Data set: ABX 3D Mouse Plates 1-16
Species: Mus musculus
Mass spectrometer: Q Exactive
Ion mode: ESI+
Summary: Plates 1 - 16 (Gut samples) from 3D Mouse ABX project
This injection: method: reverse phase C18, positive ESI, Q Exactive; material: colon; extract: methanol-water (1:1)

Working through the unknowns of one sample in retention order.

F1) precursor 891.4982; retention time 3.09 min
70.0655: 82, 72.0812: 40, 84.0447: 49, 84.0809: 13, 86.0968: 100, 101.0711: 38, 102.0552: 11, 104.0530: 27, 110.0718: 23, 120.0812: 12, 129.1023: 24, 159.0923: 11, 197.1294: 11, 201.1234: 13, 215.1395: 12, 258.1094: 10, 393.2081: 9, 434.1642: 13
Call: By mass alone: 159.0923 C10H11N2+, 120.0812 C8H10N+, 102.0552 C4H8NO2+, 101.0711 C4H9N2O+, 86.0968 C5H12N+, 84.0809 C5H10N+, 84.0447 C4H6NO+, 72.0812 C4H10N+, 70.0655 C4H8N+.

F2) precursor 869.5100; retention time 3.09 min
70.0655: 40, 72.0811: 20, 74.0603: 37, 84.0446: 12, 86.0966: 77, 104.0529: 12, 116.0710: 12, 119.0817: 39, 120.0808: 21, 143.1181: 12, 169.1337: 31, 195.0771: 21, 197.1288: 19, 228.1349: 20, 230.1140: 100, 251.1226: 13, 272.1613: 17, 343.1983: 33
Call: By mass alone: 169.1337 C9H17N2O+, 143.1181 C7H15N2O+, 120.0808 C8H10N+, 119.0817 C4H11N2O2+, 116.0710 C5H10NO2+, 86.0966 C5H12N+, 84.0446 C4H6NO+, 74.0603 C3H8NO+, 72.0811 C4H10N+, 70.0655 C4H8N+.

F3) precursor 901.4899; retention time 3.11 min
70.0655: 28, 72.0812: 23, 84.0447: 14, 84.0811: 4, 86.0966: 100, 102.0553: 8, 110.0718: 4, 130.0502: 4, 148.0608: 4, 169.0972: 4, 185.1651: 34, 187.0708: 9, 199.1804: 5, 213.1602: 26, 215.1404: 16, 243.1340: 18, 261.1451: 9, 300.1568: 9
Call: By mass alone: 102.0553 C4H8NO2+, 86.0966 C5H12N+, 84.0447 C4H6NO+, 72.0812 C4H10N+, 70.0655 C4H8N+.
